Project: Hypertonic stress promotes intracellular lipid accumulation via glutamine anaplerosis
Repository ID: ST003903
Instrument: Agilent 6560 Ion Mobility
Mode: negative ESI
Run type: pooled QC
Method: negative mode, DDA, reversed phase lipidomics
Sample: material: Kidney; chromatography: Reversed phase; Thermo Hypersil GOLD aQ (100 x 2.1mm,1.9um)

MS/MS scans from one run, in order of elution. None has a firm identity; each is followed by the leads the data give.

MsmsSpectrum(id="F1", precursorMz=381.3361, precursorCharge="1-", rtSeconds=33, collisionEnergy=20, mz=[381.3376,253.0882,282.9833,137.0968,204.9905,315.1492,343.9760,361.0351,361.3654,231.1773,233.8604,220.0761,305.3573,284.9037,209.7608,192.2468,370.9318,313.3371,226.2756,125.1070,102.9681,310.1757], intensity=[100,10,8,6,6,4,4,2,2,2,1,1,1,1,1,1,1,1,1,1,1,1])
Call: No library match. Formula: undetermined.

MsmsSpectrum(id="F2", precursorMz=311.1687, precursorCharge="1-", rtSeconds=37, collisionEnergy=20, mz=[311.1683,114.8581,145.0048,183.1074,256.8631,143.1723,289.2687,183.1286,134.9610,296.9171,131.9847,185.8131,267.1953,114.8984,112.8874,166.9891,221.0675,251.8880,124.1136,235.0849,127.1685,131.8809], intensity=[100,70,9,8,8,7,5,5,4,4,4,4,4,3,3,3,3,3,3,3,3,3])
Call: Best ion formula, uncertain: C17H27O3S-. This scan alone may not settle the call. The spectrum may be mixed.

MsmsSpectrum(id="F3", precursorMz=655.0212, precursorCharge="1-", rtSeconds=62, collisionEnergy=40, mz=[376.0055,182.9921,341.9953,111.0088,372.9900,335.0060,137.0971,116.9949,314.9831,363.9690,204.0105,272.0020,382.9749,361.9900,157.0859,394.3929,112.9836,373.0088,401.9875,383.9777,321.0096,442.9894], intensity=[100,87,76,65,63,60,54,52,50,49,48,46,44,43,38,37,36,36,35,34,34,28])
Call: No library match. Formula: undetermined.

MsmsSpectrum(id="F4", precursorMz=350.0720, precursorCharge="1-", rtSeconds=68, collisionEnergy=20, mz=[150.0403,133.0155,170.0210,148.0097,246.0618,214.0495,218.1083,282.0883,150.0761], intensity=[100,47,15,13,12,11,8,8,4], ion=["C4H8NO5-","","","","","C10H6N4O2-•","","",""])
Call: Tentatively Guanosine, Nc1nc2c(ncn2C2OC(CO)C(O)C2O)c(=O)[nH]1 or a related isomer (C10H13N5O5, [M-H+HCOONa]-). This ion alone may not settle the call. Confidence 0.51.

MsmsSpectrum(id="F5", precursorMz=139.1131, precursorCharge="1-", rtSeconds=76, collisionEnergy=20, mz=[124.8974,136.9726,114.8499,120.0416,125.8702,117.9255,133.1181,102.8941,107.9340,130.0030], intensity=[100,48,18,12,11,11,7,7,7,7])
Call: Best ion formula, uncertain: C9H15O-. Some main peaks are unassigned, so the spectrum may be mixed.

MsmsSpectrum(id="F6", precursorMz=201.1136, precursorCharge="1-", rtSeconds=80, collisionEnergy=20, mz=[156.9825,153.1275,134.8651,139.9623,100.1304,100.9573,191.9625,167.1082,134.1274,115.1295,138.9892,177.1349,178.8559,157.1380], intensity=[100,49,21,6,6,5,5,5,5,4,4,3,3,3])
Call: Best ion formula, uncertain: C10H17O4-. Some main peaks are unassigned, so the spectrum may be mixed.

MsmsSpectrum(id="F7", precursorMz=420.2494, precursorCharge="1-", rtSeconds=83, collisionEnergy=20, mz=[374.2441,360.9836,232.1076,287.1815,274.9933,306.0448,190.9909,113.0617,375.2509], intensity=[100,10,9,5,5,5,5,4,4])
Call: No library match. Tentative formulas, best first: C22H34N3O5- (36% of fragment height).

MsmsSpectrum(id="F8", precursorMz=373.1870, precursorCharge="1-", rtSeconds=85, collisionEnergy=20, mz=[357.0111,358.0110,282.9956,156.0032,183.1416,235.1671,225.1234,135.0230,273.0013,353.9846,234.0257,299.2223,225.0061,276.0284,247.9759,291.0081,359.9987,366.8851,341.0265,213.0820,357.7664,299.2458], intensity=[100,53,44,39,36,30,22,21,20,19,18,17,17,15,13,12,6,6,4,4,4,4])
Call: Best ion formula, uncertain: C18H29O8-. Some main peaks are unassigned, so the spectrum may be mixed. The spectrum may be mixed.

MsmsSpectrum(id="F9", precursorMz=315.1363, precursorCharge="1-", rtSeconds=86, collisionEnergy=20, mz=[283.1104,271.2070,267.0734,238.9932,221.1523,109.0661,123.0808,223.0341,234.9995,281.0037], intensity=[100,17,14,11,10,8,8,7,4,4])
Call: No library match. Tentative formulas, best first: C15H24O5P- (36% of fragment height). The spectrum may be mixed.

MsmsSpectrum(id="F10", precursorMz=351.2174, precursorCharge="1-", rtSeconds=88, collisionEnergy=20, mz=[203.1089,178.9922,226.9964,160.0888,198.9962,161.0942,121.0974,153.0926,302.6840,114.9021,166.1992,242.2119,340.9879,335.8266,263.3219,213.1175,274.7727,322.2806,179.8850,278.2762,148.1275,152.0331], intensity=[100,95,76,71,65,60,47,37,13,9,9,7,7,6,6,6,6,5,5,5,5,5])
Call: Best ion formula, uncertain: C20H31O5-. Some main peaks are unassigned, so the spectrum may be mixed.

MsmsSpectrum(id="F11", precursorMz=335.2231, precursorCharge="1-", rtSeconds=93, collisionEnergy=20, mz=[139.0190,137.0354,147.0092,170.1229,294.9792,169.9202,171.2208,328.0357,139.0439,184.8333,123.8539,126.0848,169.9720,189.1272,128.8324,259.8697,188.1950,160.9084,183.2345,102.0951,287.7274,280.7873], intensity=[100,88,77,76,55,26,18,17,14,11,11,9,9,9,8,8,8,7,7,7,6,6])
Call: Best ion formula, uncertain: C20H31O4-. Some main peaks are unassigned, so the spectrum may be mixed. The spectrum may be mixed.

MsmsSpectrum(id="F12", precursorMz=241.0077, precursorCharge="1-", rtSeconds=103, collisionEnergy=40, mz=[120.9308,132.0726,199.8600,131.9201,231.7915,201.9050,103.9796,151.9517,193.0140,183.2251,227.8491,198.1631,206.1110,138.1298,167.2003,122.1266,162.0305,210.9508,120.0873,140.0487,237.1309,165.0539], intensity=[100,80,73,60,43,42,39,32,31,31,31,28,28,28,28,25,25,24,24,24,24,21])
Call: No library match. Formula: undetermined.

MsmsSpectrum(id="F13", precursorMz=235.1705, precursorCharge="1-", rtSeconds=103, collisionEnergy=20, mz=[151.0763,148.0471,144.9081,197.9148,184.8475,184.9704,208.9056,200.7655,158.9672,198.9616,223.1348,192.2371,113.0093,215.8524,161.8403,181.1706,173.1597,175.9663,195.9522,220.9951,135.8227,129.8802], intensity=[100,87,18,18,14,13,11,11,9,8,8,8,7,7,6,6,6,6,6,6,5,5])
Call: Composition C15H23O2-; not identified further. The spectrum may be mixed.

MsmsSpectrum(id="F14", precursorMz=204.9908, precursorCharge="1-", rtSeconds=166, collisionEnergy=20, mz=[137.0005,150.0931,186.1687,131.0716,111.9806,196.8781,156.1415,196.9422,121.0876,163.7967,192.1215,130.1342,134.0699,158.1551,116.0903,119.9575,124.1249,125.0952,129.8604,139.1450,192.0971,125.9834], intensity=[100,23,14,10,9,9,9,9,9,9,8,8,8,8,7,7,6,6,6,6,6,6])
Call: Best ion formula, uncertain: C6H6O6P-. Confidence 0.66.

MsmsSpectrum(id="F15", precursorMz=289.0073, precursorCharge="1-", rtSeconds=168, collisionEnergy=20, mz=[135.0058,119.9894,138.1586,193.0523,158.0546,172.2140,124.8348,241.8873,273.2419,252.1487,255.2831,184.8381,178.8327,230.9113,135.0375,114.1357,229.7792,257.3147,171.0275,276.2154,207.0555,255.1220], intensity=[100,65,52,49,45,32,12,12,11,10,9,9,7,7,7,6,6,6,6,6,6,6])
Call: Best ion formula, uncertain: C15H7ClFO3-. Some main peaks are unassigned, so the spectrum may be mixed. The spectrum may be mixed.

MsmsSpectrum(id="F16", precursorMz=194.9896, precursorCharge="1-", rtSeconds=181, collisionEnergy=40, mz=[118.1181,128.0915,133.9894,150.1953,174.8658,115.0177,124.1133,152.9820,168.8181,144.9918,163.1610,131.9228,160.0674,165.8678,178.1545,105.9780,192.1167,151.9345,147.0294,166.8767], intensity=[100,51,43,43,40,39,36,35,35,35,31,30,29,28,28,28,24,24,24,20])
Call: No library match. Formula: undetermined.

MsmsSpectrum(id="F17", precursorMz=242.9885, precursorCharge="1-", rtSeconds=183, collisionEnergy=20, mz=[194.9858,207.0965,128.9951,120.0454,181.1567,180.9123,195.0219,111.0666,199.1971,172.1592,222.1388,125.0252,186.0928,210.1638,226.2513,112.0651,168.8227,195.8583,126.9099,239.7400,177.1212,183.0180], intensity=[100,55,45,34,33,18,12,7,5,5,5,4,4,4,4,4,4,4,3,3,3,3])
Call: Best ion formula, uncertain: C8HF6O2-. Some main peaks are unassigned, so the spectrum may be mixed.

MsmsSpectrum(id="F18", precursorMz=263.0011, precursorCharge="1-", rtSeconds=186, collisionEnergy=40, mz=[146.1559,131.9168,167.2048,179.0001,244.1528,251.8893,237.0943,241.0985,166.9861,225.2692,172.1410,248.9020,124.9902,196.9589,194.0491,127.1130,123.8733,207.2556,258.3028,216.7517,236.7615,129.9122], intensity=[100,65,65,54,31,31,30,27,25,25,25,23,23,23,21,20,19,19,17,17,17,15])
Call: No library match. Formula: undetermined.

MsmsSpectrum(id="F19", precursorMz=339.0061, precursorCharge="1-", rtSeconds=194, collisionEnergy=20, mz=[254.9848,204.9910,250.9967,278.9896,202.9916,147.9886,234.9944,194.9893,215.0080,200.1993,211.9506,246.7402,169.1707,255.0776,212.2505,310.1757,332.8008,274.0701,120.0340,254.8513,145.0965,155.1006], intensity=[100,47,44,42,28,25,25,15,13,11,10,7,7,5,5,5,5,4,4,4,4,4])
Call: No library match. Tentative formulas, best first: C10H12ClN2O7S- (55% of fragment height).

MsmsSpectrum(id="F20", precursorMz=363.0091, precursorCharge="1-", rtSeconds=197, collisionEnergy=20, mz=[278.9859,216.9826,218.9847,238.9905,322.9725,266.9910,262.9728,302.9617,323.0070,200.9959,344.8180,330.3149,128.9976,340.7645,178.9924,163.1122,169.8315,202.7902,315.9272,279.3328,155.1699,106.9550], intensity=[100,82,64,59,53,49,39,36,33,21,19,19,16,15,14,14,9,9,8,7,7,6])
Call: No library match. Tentative formulas, best first: C10H13N4O5P2S- (56% of fragment height).

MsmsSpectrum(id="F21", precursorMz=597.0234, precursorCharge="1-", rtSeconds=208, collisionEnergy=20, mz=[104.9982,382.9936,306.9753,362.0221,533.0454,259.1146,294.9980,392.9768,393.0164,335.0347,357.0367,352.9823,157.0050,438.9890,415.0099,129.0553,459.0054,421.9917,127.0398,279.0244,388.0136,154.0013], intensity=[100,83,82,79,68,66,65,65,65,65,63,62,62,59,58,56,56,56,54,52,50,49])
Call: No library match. Formula: undetermined.

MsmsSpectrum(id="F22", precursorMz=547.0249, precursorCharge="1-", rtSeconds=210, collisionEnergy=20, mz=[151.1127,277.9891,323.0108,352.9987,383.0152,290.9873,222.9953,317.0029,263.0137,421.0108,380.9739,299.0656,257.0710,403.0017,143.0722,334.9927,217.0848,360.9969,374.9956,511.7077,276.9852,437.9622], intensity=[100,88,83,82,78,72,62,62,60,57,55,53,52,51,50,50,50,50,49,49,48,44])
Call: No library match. Formula: undetermined.
